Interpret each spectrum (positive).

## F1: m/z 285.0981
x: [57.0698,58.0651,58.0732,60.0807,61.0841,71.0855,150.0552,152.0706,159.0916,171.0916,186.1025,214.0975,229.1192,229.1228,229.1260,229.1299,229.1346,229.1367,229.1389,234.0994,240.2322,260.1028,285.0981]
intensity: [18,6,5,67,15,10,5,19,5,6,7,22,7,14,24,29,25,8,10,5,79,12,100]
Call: Low-mass fragments fit 171.0916 C11H11N2+, 159.0916 C10H11N2+, 152.0706 C8H10NO2+, 71.0855 C5H11+, 60.0807 C3H10N+, 58.0651 C3H8N+, 57.0698 C4H9+. Collision energy 30.

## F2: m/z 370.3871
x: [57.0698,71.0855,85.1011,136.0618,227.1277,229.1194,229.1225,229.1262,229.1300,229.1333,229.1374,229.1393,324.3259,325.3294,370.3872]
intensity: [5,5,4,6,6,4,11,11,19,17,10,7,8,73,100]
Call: The ion is C23H49N2O+. What was isolated is the M+1 isotope of that ion. Collision energy 30.

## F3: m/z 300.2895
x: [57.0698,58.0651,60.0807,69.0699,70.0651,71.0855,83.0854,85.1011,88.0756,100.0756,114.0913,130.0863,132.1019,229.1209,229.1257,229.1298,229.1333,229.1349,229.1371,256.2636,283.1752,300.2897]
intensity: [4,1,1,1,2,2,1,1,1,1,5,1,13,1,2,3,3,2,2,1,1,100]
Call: C18H38NO2+; most likely C18H38NO2 as [M]+. No structure assigned. Collision energy 30.
Ranked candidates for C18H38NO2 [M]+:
  2-(4-dodecylmorpholin-4-ium-4-yl)ethanol, CCCCCCCCCCCC[N+]1(CCO)CCOCC1 39%
  other 61%
Fragment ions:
  300.2897 C18H38NO2+ (precursor)
  256.2636 C16H34NO+
  132.1019 C6H14NO2+
  130.0863 C6H12NO2+
  114.0913 C6H12NO+
  100.0756 C5H10NO+
  88.0756 C4H10NO+
  85.1011 C6H13+
  83.0854 C6H11+
  71.0855 C5H11+
  70.0651 C4H8N+
  69.0699 C5H9+
  60.0807 C3H10N+
  58.0651 C3H8N+
  57.0698 C4H9+

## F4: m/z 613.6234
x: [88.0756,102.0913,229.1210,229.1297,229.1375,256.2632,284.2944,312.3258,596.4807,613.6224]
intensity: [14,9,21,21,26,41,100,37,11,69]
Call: Tentative composition C38H81N2O3+. Collision energy 30.
Fragment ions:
  613.6224 C38H81N2O3+ (precursor)
  312.3258 C20H42NO+
  284.2944 C18H38NO+
  256.2632 C16H34NO+
  102.0913 C5H12NO+
  88.0756 C4H10NO+

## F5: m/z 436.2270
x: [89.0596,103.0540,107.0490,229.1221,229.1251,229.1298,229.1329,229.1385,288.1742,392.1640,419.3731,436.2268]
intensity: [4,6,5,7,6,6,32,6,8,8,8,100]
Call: Low-mass fragments fit 107.0490 C7H7O+, 103.0540 C8H7+, 89.0596 C4H9O2+. Collision energy 30.

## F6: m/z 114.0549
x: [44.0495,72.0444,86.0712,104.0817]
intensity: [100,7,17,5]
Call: C5H8NO2+; most likely C5H7NO2 as [M+H]+. No structure assigned. Likely class: Carboxylic acids and derivatives. Collision energy 30.
Ranked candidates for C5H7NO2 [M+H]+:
  Propargylglycine, C#CCC(N)C(=O)O 23%
  2,5-Dihydro-1H-pyrrole-2-carboxylic acid, O=C(O)C1C=CCN1 12%
  Acetic acid, 2-(prop-2-ynylamino)-, C#CCNCC(=O)O 8%
  other 57%
Fragment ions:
  72.0444 C3H6NO+
  44.0495 C2H6N+

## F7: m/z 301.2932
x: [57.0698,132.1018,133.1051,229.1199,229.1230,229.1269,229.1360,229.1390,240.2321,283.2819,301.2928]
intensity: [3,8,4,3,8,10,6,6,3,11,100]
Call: The ion is C18H38NO2+. What was isolated is the M+1 isotope of that ion. Collision energy 30.

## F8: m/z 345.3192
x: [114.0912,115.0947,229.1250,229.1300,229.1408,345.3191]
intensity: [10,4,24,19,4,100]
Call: Tentative composition C20H42NO3+. What was isolated is the M+1 isotope of that ion. Collision energy 30.

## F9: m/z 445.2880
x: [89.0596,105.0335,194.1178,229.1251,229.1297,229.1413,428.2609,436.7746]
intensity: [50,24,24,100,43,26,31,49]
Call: Precursor loses NH3 to 428.2609. Low-mass fragments fit 89.0596 C4H9O2+. Collision energy 30.

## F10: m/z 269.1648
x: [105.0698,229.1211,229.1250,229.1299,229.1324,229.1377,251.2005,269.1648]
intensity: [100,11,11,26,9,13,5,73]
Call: C17H21N2O+; most likely C17H20N2O as [M+H]+. No structure assigned. Collision energy 30.
Ranked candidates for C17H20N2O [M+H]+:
  1,3-Diphenethylurea, O=C(NCCc1ccccc1)NCCc1ccccc1 14%
  other 86%
Fragment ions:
  269.1648 C17H21N2O+ (precursor)
  105.0698 C8H9+

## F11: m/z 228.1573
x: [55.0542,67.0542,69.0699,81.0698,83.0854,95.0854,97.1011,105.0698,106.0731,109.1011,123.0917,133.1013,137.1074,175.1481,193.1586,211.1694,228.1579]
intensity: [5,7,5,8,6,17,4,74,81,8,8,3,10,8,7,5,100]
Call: The ion is C15H19N2+. What was isolated is the M+1 isotope of that ion. Collision energy 30.

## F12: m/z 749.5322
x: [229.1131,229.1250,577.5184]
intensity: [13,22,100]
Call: C40H78O10P+; most likely C40H77O10P as [M+H]+. No structure assigned. Likely class: Glycerophospholipids. Collision energy 30.
Fragment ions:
  577.5184 C37H69O4+

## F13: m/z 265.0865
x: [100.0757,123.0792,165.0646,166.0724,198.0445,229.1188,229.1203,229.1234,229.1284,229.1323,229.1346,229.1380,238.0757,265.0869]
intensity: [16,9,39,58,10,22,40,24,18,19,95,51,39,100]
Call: Precursor loses HCN to 238.0757. Low-mass fragments fit 166.0724 C6H8N5O+, 100.0757 C5H10NO+. Collision energy 30.

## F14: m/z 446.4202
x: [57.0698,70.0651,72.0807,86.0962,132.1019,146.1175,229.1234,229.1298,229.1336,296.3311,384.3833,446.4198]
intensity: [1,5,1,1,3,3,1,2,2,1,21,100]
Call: Tentatively CCCCCCCCCCCCCCCCCCN(CCOCCO)CCOCCO or a related isomer (C26H55NO4, [M+H]+). Likely class: Organonitrogen compounds. Collision energy 30.
Ranked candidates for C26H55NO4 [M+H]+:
  CCCCCCCCCCCCCCCCCCN(CCOCCO)CCOCCO 61%
  other 39%
Fragment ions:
  446.4198 C26H56NO4+ (precursor)
  384.3833 C24H50NO2+
  296.3311 C20H42N+
  146.1175 C7H16NO2+
  132.1019 C6H14NO2+
  86.0962 C5H12N+
  72.0807 C4H10N+
  70.0651 C4H8N+
  57.0698 C4H9+

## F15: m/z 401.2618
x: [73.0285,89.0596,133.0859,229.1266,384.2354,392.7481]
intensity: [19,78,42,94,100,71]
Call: Precursor loses NH3 to 384.2354. Low-mass fragments fit 133.0859 C6H13O3+, 89.0596 C4H9O2+, 73.0285 C3H5O2+. Collision energy 30.

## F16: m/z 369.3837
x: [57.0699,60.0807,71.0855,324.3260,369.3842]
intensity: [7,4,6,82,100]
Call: Tentatively Stearamidopropyl dimethylamine, CCCCCCCCCCCCCCCCCC(=O)NCCCN(C)C or a related isomer (C23H48N2O, [M+H]+). Collision energy 30.
Ranked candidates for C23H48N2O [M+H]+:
  Stearamidopropyl dimethylamine, CCCCCCCCCCCCCCCCCC(=O)NCCCN(C)C 51%
  N-[3-(dimethylamino)propyl]-16-methylheptadecanamide, CC(C)CCCCCCCCCCCCCCC(=O)NCCCN(C)C 3%
  other 46%
Fragment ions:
  369.3842 C23H49N2O+ (precursor)
  324.3260 C21H42NO+
  71.0855 C5H11+
  60.0807 C3H10N+
  57.0699 C4H9+
